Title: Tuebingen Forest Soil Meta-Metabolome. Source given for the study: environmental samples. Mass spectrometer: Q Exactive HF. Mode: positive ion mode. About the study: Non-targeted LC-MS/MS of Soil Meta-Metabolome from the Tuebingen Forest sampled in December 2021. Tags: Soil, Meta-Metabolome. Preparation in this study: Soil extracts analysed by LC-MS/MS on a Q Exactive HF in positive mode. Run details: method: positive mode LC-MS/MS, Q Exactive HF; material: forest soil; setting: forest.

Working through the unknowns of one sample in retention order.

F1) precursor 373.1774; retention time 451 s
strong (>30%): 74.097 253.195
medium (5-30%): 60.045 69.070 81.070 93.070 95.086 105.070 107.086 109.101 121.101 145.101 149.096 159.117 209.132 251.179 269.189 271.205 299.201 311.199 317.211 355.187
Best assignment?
Ion C20H30KO4+, likely [M+K]+ of C20H30O4; structure open. Another ion of the same compound would help confirm this.
Peaks: 317.211: C20H29O3+; 299.201: C20H27O2+; 253.195: C19H25+; 251.179: C19H23+; 149.096: C10H13O+; 109.101: C8H13+; 107.086: C8H11+; 105.070: C8H9+; 95.086: C7H11+; 93.070: C7H9+; 81.070: C6H9+; 69.070: C5H9+

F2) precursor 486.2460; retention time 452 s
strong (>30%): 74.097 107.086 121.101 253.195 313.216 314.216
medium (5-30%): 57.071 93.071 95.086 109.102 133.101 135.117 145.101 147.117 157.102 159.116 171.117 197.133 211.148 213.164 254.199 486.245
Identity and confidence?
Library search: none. No confident formula. Fragments with one fitting formula: 171.117 C13H15+, 157.102 C12H13+, 109.102 C8H13+, 107.086 C8H11+, 95.086 C7H11+.

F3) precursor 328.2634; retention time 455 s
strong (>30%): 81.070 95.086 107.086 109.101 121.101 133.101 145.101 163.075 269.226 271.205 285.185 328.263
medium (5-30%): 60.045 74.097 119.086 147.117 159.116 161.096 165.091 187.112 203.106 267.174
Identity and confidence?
Composition C22H34NO+; not identified further. Another ion of the same compound would help confirm this.
Peaks: 328.263: C22H34NO+ (precursor); 271.205: C19H27O+; 269.226: C20H29+; 187.112: C13H15O+; 161.096: C11H13O+; 119.086: C9H11+; 109.101: C8H13+; 107.086: C8H11+; 95.086: C7H11+; 81.070: C6H9+; 74.097: C4H12N+; 60.045: C2H6NO+

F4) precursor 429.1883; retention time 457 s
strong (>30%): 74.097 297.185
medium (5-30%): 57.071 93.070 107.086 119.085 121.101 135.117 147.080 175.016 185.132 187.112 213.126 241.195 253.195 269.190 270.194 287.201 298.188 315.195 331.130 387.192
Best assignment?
Ion formula probably C22H30NaO7+. A better scan would help confirm this.
Peaks: 315.195: C20H27O3+; 297.185: C20H25O2+; 287.201: C19H27O2+; 269.190: C19H25O+; 253.195: C19H25+; 241.195: C18H25+; 187.112: C13H15O+; 185.132: C14H17+; 147.080: C10H11O+; 119.085: C9H11+; 107.086: C8H11+; 93.070: C7H9+; 57.071: C4H9+

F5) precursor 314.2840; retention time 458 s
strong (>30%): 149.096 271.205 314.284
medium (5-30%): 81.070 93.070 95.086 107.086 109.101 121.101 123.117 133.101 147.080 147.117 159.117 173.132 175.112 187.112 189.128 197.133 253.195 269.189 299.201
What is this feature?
Ion formula probably C22H36N+. Another ion of the same compound would help confirm this.

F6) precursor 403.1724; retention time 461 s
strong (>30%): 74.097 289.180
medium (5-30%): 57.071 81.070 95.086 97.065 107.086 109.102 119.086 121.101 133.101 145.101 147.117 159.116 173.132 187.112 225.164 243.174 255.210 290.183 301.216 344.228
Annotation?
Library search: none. No confident formula. Fragments with one fitting formula: 119.086 C9H11+, 109.102 C8H13+, 107.086 C8H11+, 97.065 C6H9O+, 95.086 C7H11+, 81.070 C6H9+, 74.097 C4H12N+.

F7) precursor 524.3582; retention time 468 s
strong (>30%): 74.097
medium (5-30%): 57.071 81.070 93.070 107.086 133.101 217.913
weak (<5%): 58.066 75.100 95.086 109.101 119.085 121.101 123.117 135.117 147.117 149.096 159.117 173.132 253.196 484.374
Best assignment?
Ion formula probably C29H50NO7+. Another ion of the same compound would help confirm this.
Peaks: 119.085: C9H11+; 109.101: C8H13+; 107.086: C8H11+; 95.086: C7H11+; 93.070: C7H9+; 81.070: C6H9+; 74.097: C4H12N+; 57.071: C4H9+

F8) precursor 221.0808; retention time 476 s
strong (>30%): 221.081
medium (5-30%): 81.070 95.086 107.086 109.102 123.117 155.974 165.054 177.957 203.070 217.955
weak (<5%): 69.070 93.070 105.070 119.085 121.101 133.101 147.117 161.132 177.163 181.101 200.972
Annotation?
Composition C12H13O4+; not identified further.

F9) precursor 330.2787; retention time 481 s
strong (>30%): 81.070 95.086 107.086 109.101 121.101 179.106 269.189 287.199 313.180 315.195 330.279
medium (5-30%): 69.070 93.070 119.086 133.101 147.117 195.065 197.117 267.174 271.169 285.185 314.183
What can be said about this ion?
Composition C22H36NO+; not identified further. A better scan would help confirm this.

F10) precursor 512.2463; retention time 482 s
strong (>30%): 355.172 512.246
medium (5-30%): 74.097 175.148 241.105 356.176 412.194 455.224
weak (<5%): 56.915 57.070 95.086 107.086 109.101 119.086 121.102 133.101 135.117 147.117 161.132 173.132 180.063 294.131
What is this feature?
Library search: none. No confident formula. Fragments with one fitting formula: 161.132 C12H17+, 119.086 C9H11+, 109.101 C8H13+, 107.086 C8H11+, 95.086 C7H11+, 74.097 C4H12N+, 57.070 C4H9+.

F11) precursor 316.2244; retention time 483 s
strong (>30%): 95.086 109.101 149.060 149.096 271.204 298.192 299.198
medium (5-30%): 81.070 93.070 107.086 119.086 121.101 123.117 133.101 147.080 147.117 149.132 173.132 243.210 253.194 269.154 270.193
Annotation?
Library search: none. No confident formula. Precursor loses CH3NO to 271.204. Fragments with one fitting formula: 149.096 C10H13O+, 119.086 C9H11+, 109.101 C8H13+, 107.086 C8H11+, 95.086 C7H11+, 93.070 C7H9+, 81.070 C6H9+.

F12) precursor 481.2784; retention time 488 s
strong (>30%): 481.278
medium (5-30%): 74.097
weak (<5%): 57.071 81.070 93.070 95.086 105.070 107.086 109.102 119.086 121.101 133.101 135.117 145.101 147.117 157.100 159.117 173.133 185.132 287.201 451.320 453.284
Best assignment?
Ion formula probably C24H42NaO8+. Another ion of the same compound would help confirm this.

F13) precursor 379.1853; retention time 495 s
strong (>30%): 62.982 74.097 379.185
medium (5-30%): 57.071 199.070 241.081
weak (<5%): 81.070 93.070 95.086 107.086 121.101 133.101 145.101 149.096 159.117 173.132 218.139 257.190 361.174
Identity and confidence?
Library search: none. No confident formula. Fragments with one fitting formula: 95.086 C7H11+, 81.070 C6H9+, 74.097 C4H12N+.

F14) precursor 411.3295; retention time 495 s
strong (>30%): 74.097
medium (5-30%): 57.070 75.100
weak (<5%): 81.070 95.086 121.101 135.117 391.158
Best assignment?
Ion formula probably C24H44NO4+. The selected precursor is its M+1 isotope peak.

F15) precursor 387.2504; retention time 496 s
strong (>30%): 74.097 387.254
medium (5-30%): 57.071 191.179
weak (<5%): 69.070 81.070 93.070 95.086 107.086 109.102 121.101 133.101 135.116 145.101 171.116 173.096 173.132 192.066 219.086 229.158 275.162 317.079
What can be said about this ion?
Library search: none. No confident formula. Fragments with one fitting formula: 109.102 C8H13+, 107.086 C8H11+, 95.086 C7H11+, 81.070 C6H9+, 74.097 C4H12N+.
